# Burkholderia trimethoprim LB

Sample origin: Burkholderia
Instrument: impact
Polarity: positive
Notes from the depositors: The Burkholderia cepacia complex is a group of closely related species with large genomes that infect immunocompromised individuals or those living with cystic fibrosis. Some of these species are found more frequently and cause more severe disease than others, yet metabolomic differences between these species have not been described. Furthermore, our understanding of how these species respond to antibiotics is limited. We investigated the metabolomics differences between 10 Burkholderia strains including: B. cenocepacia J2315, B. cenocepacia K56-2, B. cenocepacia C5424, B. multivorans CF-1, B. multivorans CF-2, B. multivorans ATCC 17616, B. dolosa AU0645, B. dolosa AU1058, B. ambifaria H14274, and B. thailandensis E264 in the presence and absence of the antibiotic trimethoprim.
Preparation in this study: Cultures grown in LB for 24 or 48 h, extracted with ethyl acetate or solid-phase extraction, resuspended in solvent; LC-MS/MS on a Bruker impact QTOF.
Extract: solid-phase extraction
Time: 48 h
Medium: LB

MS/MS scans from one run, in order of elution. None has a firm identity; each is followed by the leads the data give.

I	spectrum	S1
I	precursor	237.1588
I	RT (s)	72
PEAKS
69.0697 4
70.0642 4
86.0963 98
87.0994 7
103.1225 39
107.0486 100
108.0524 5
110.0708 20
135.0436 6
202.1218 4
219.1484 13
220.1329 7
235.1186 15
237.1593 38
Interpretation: [M+H]+ of C13H20N2O2; best candidate, uncertain: N-(5-aminopentyl)-2-(2-hydroxyphenyl)acetamide, NCCCCCNC(=O)Cc1ccccc1O. Likely class: Benzene and substituted derivatives.
Candidates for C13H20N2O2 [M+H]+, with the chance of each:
- N-(5-aminopentyl)-2-(2-hydroxyphenyl)acetamide, NCCCCCNC(=O)Cc1ccccc1O (66%)
- other (34%)
Peak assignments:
- 237.1593 C13H21N2O2+ (precursor)
- 220.1329 C13H18NO2+ (NH3 lost)
- 219.1484 C13H19N2O+ (H2O lost)
- 135.0436 C8H7O2+
- 107.0486 C7H7O+
- 103.1225 C5H15N2+
- 86.0963 C5H12N+
- 70.0642 C4H8N+

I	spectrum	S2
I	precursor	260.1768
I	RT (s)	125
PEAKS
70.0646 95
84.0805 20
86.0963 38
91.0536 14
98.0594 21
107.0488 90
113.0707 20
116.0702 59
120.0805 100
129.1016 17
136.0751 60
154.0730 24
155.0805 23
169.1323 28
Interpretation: Low-mass fragments fit 120.0805 C8H10N+, 113.0707 C5H9N2O+, 91.0536 C7H7+, 86.0963 C5H12N+, 84.0805 C5H10N+, 70.0646 C4H8N+. Possible markers: 120.0805 (phenylalanine immonium), 86.0963 (leucine or isoleucine immonium), 84.0805 (lysine or pipecolate immonium). No formula scored well. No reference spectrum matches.

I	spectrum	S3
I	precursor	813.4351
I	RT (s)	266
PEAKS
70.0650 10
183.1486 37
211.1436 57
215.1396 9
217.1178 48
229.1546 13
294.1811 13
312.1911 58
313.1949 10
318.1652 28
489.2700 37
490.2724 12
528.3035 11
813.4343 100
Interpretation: Ion formula probably C36H61N8O13+.
Peak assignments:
- 813.4343 C36H61N8O13+ (precursor)
- 294.1811 C15H24N3O3+
- 229.1546 C11H21N2O3+
- 215.1396 C13H17N3+•
- 211.1436 C11H19N2O2+
- 183.1486 C10H19N2O+
- 70.0650 C4H8N+

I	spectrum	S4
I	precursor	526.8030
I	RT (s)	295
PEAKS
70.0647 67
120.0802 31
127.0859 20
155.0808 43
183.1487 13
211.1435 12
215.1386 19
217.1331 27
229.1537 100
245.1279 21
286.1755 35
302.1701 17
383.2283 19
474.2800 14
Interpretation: Low-mass fragments fit 120.0802 C8H10N+, 70.0647 C4H8N+. Possible markers: 120.0802 (phenylalanine immonium), 70.0647 (proline immonium). No formula scored well. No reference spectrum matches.

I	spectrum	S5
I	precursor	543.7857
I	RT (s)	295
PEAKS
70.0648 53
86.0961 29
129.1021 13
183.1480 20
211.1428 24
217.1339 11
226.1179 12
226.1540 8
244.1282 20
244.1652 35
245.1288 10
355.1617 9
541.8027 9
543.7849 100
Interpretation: Low-mass fragments fit 129.1021 C6H13N2O+, 86.0961 C5H12N+, 70.0648 C4H8N+. Possible markers: 86.0961 (leucine or isoleucine immonium), 70.0648 (proline immonium). No formula scored well. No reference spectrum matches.

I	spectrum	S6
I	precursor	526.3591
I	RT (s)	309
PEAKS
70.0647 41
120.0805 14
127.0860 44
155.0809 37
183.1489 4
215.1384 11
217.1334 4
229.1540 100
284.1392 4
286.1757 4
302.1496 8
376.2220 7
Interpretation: Low-mass fragments fit 120.0805 C8H10N+, 70.0647 C4H8N+. Possible markers: 70.0647 (proline immonium). No formula scored well. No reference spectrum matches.

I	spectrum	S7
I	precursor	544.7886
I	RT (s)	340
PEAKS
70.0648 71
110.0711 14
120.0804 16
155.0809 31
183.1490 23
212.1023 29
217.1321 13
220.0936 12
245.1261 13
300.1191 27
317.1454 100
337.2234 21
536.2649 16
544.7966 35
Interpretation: Low-mass fragments fit 120.0804 C8H10N+, 70.0648 C4H8N+. Possible markers: 120.0804 (phenylalanine immonium), 70.0648 (proline immonium). No formula scored well. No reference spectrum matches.

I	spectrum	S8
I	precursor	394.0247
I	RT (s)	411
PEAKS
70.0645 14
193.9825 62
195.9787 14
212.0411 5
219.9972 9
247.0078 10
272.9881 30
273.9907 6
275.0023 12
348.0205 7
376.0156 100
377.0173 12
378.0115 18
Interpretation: Precursor loses H2O to 376.0156. Low-mass fragments fit 70.0645 C4H8N+. Formula candidates: C16H13ClN3O5S+ 0.43. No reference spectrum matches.

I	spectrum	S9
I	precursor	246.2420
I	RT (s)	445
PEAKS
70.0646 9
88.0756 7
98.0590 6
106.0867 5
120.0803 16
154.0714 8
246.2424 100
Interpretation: Composition C14H32NO2+; not identified further.

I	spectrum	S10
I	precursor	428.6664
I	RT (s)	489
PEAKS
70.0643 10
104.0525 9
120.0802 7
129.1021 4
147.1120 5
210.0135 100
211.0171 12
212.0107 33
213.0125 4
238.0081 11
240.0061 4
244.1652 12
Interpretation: Low-mass fragments fit 120.0802 C8H10N+, 70.0643 C4H8N+. No formula scored well. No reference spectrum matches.

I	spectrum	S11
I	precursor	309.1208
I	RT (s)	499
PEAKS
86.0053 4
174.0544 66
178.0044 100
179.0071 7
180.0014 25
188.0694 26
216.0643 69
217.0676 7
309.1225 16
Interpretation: Formula candidates: C18H17N2O3+ 0.26. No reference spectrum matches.

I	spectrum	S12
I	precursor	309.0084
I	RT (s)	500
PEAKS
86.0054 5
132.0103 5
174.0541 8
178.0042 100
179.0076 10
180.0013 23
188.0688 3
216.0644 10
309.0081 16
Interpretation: Formula candidates: C13H10ClN2O3S+ 0.15. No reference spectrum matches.

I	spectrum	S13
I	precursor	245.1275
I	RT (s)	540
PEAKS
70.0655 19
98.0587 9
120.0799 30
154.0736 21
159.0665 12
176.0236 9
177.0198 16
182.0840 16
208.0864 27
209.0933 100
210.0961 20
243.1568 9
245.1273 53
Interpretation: Ion formula probably C14H17N2O2+.

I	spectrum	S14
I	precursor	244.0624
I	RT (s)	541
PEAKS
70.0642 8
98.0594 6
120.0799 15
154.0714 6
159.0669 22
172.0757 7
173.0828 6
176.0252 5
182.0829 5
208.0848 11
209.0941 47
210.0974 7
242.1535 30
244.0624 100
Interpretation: Precursor loses HCl to 208.0848. Low-mass fragments fit 120.0799 C8H10N+, 70.0642 C4H8N+. Possible markers: 120.0799 (phenylalanine immonium), 70.0642 (proline immonium). No formula scored well. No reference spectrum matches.

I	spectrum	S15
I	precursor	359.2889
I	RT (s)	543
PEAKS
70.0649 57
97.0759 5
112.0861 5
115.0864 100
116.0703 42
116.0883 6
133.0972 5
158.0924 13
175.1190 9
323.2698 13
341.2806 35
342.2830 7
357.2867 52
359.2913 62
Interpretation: Likely 3-hydroxytetradecanoyl ornithine, CCCCCCCCCCCC(O)CC(=O)NC(CCCN)C(=O)O or a close isomer (C19H38N2O4, [M+H]+). Likely class: Carboxylic acids and derivatives.
Candidates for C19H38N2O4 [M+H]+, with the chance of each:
- 3-hydroxytetradecanoyl ornithine, CCCCCCCCCCCC(O)CC(=O)NC(CCCN)C(=O)O (74%)
- other (26%)
Peak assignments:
- 341.2806 C19H37N2O3+ (H2O lost)
- 323.2698 C19H35N2O2+ (2 H2O lost)
- 133.0972 C5H13N2O2+
- 116.0703 C5H10NO2+
- 115.0864 C5H11N2O+
- 97.0759 C5H9N2+
- 70.0649 C4H8N+

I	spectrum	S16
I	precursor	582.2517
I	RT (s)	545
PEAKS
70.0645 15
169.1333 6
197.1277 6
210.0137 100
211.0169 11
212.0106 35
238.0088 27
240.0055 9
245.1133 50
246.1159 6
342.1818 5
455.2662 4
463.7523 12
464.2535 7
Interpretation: Low-mass fragments fit 169.1333 C9H17N2O+, 70.0645 C4H8N+. Possible markers: 70.0645 (proline immonium). No formula scored well. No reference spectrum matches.

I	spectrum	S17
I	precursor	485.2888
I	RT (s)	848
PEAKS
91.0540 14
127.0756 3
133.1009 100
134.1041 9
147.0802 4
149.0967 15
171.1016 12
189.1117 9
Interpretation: Likely CCCc1ccc(C2OC(C(O)CO)C3OC(c4ccc(CCC)cc4)OC(CCC)C3O2)cc1 (C29H40O6, [M+H]+). Likely class: Benzene and substituted derivatives.
Candidates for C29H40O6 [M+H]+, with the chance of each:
- CCCc1ccc(C2OC(C(O)CO)C3OC(c4ccc(CCC)cc4)OC(CCC)C3O2)cc1 (74%)
- other (26%)
Peak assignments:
- 189.1117 C9H17O4+
- 171.1016 C9H15O3+
- 147.0802 C10H11O+
- 133.1009 C10H13+
- 91.0540 C7H7+ benzyl/tropylium

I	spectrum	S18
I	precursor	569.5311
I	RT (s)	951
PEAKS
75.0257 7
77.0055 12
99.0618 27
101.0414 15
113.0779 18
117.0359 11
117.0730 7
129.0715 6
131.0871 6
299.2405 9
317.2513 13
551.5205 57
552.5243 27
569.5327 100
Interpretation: Precursor loses H2O to 551.5205. No formula scored well. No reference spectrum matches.

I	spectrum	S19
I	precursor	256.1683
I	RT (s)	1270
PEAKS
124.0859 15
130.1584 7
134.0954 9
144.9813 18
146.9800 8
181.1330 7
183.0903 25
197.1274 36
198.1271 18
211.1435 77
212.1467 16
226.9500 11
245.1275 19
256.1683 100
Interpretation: Composition C17H22NO+; not identified further. This scan alone may not settle the call. Much of the strong signal is not assigned to this ion.
